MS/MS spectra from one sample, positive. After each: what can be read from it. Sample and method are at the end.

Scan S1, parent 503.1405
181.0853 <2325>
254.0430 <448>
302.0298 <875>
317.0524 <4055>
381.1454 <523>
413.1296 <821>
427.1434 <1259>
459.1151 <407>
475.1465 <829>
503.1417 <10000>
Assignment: Tentative composition C23H27N4O5S2+. tR 6.6 min.
Peaks: m/z 503.1417 C23H27N4O5S2+ (precursor); m/z 475.1465 C22H27N4O4S2+ loss of CO; m/z 459.1151 C21H23N4O4S2+ loss of C2H4O; m/z 302.0298 C15H12NO2S2+; m/z 254.0430 C14H8NO4+; m/z 181.0853 C10H13O3+

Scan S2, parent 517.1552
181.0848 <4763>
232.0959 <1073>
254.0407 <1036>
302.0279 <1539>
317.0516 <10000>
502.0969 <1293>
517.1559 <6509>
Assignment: Tentative composition C24H29N4O5S2+. tR 7.3 min.
Peaks: m/z 517.1559 C24H29N4O5S2+ (precursor); m/z 302.0279 C15H12NO2S2+; m/z 254.0407 C10H12N3OS2+; m/z 232.0959 C13H14NO3+; m/z 181.0848 C10H13O3+

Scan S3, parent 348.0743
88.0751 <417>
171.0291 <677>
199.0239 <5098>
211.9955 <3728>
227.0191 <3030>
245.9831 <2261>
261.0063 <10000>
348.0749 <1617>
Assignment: Tentative composition C14H22NO3S3+. tR 5.2 min.
Peaks: m/z 348.0749 C14H22NO3S3+ (precursor); m/z 261.0063 C10H13O2S3+ loss of C4H9NO; m/z 245.9831 C9H10O2S3+•; m/z 227.0191 C10H11O2S2+ loss of C4H11NOS; m/z 211.9955 C9H8O2S2+•; m/z 199.0239 C9H11OS2+ loss of C5H11NO2S; m/z 171.0291 C8H11S2+ loss of C6H11NO3S; m/z 88.0751 C4H10NO+

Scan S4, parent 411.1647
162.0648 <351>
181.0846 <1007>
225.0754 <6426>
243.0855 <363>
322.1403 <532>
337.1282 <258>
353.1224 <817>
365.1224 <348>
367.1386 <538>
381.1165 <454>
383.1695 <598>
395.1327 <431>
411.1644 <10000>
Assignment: Ranked ion formulas (unconfirmed): C20H27O9+ (95% of fragment height); C21H23N4O5+ (100% of fragment height). The first would be C20H26O9 as [M+H]+. Under C20H27O9+: peaks explained: 395.1327 C19H23O9+, 383.1695 C19H27O8+, 381.1165 C18H21O9+, 367.1386 C18H23O8+, 365.1224 C18H21O8+, 353.1224 C17H21O8+, 337.1282 C17H21O7+, 243.0855 C11H15O6+, 225.0754 C11H13O5+, 181.0846 C10H13O3+. tR 5.2 min.

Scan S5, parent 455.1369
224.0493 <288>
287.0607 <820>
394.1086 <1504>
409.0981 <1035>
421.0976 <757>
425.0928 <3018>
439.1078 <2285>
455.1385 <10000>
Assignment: Ranked ion formulas (unconfirmed): C17H27O14+ (93% of fragment height). The first would be C17H26O14 as [M+H]+. Under C17H27O14+: fragment formulas: 439.1078 C16H23O14+, 425.0928 C15H21O14+, 421.0976 C16H21O13+, 409.0981 C15H21O13+, 287.0607 C8H15O11+. tR 6.5 min.

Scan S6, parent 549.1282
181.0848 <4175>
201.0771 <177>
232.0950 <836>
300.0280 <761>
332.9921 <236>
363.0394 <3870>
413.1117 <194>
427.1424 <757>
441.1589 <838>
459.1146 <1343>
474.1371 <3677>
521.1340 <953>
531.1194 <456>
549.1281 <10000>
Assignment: Precursor loses H2O to 531.1194, CO to 521.1340. tR 7.5 min.

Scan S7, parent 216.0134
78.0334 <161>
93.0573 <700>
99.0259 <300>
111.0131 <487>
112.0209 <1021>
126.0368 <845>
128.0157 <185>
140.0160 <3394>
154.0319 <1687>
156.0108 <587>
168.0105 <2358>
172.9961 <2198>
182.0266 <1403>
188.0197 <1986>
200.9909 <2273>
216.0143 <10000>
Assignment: Tentative composition C8H10NO2S2+. This spectrum alone may not be enough to confirm it. tR 5.1 min.
Peaks: m/z 216.0143 C8H10NO2S2+ (precursor); m/z 200.9909 C7H7NO2S2+•; m/z 188.0197 C7H10NOS2+ loss of CO; m/z 182.0266 C8H8NO2S+ loss of H2S; m/z 172.9961 C6H7NOS2+•; m/z 168.0105 C7H6NO2S+ loss of CH4S; m/z 156.0108 C6H6NO2S+ loss of C2H4S; m/z 154.0319 C7H8NOS+ loss of CH2OS; m/z 140.0160 C6H6NOS+ loss of C2H4OS; m/z 128.0157 C5H6NOS+ loss of C3H4OS; m/z 126.0368 C6H8NS+ loss of C2H2O2S; m/z 112.0209 C5H6NS+ loss of C3H4O2S; m/z 111.0131 C5H5NS+•; m/z 99.0259 C5H7S+ loss of C3H3NO2S; m/z 93.0573 C6H7N+•; m/z 78.0334 C5H4N+ loss of C3H6O2S2

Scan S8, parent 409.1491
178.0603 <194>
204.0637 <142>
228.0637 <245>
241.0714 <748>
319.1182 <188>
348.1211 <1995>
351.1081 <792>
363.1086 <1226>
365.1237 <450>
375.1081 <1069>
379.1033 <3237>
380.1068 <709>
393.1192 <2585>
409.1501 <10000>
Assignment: Precursor loses C2H6O to 363.1086. Ranked ion formulas (unconfirmed): C21H21N4O5+ (100% of fragment height). tR 5.9 min.

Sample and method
Organism or sample type: Burkholderia cenocepacia
Acquired on: impact II
Medium: LB
Strain: C5424
Time: 48 h
Extract: ethyl acetate
Study: Molecular Networking Example Dataset - Burkholderia LB
